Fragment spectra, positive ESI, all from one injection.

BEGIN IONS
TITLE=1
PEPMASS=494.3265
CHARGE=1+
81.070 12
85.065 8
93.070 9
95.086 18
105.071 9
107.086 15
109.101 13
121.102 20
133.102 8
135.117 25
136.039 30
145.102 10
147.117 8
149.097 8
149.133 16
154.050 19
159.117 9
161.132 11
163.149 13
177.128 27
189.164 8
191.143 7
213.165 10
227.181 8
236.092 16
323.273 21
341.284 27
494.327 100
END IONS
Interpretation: Ion formula probably C31H44NO4+. Estimated probability 0.53. It comes off at 6.5 min.
Annotated peaks: 494.327 C31H44NO4+ (precursor); 323.273 C24H35+; 236.092 C12H14NO4+; 191.143 C13H19O+; 189.164 C14H21+; 177.128 C12H17O+; 163.149 C12H19+; 161.132 C12H17+; 159.117 C12H15+; 154.050 C7H8NO3+; 149.133 C11H17+; 149.097 C10H13O+; 147.117 C11H15+; 145.102 C11H13+; 136.039 C7H6NO2+; 135.117 C10H15+; 133.102 C10H13+; 121.102 C9H13+; 109.101 C8H13+; 107.086 C8H11+; 105.071 C8H9+; 95.086 C7H11+; 93.070 C7H9+; 85.065 C5H9O+; 81.070 C6H9+

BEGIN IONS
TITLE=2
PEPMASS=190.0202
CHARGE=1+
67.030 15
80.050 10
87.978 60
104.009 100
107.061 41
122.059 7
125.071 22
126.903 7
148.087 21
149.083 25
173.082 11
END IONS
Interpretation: No formula scored well. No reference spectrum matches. It comes off at 9.5 min.

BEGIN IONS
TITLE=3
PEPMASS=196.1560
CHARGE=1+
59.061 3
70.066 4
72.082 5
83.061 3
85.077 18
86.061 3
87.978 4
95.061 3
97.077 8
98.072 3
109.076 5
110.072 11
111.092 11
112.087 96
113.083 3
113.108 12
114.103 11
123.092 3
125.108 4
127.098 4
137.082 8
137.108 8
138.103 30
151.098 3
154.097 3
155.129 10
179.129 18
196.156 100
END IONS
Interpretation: Ion formula probably C9H18N5+. This scan alone may not settle the call. Estimated probability 0.88. It comes off at 10.2 min.
Annotated peaks: 196.156 C9H18N5+ (precursor); 179.129 C9H15N4+ (NH3 lost); 155.129 C7H15N4+ (C2H3N lost); 138.103 C7H12N3+ (C2H6N2 lost); 137.108 C8H13N2+ (CH5N3 lost); 137.082 C6H9N4+ (C3H9N lost); 114.103 C5H12N3+ (C4H6N2 lost); 113.108 C6H13N2+ (C3H5N3 lost); 112.087 C5H10N3+ (C4H8N2 lost); 111.092 C6H11N2+ (C3H7N3 lost); 110.072 C5H8N3+ (C4H10N2 lost); 109.076 C6H9N2+ (C3H9N3 lost); 97.077 C5H9N2+ (C4H9N3 lost); 85.077 C4H9N2+; 72.082 C4H10N+

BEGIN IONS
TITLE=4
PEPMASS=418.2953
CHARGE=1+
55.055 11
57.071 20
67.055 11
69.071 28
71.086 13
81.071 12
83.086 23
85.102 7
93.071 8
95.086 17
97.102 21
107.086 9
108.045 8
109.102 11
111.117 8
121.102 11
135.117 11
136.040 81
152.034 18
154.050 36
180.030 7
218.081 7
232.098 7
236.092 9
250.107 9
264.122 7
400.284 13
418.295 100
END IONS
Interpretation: Tentatively the lipid FA 18:1 amide of 5-aminosalicylic acid (C25H39NO4, [M+H]+). Estimated probability 0.52. It comes off at 6.7 min.
Annotated peaks: 418.295 C25H40NO4+ (precursor); 250.107 C13H16NO4+; 236.092 C12H14NO4+; 232.098 C13H14NO3+; 218.081 C12H12NO3+; 180.030 C8H6NO4+; 154.050 C7H8NO3+; 152.034 C7H6NO3+; 136.040 C7H6NO2+; 135.117 C10H15+; 121.102 C9H13+; 111.117 C8H15+; 109.102 C8H13+; 108.045 C6H6NO+; 107.086 C8H11+; 97.102 C7H13+; 95.086 C7H11+; 93.071 C7H9+; 85.102 C6H13+; 83.086 C6H11+; 81.071 C6H9+; 71.086 C5H11+; 69.071 C5H9+; 67.055 C5H7+; 57.071 C4H9+; 55.055 C4H7+

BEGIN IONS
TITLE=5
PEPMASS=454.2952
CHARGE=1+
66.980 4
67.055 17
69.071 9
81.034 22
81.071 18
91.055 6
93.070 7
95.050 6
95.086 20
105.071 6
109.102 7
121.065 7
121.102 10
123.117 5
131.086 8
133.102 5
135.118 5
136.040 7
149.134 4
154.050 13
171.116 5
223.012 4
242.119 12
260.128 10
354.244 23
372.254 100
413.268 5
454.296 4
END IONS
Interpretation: Ion formula probably C28H40NO4+. Estimated probability 0.87. It comes off at 6.7 min.
Annotated peaks: 454.296 C28H40NO4+ (precursor); 372.254 C23H34NO3+ (C5H6O lost); 354.244 C23H32NO2+; 260.128 C15H18NO3+; 242.119 C15H16NO2+; 171.116 C13H15+; 154.050 C7H8NO3+; 149.134 C11H17+; 136.040 C7H6NO2+; 135.118 C10H15+; 133.102 C10H13+; 131.086 C10H11+; 123.117 C9H15+; 121.102 C9H13+; 121.065 C8H9O+; 109.102 C8H13+; 105.071 C8H9+; 95.086 C7H11+; 95.050 C6H7O+; 93.070 C7H9+; 91.055 C7H7+; 81.071 C6H9+; 81.034 C5H5O+; 69.071 C5H9+; 67.055 C5H7+

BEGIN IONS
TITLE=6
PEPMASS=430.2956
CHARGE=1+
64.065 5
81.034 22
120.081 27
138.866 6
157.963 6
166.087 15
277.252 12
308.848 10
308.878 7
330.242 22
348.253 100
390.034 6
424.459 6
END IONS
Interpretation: Ion formula probably C26H40NO4+. Estimated probability 0.74. It comes off at 6.9 min.
Annotated peaks: 348.253 C21H34NO3+ (C5H6O lost); 277.252 C19H33O+; 166.087 C9H12NO2+; 120.081 C8H10N+; 81.034 C5H5O+

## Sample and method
Organism or sample type: Homo sapiens
Acquired on: Q Exactive
Material: feces
Clinical group: rheumatoid arthritis
Time: visit T1
Extract: methanol-water (1:1)
Treatment: anti-inflammatory diet
Method: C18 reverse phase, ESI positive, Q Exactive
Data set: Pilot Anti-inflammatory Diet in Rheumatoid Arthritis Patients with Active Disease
Tags: rheumatoid arthritis, diet
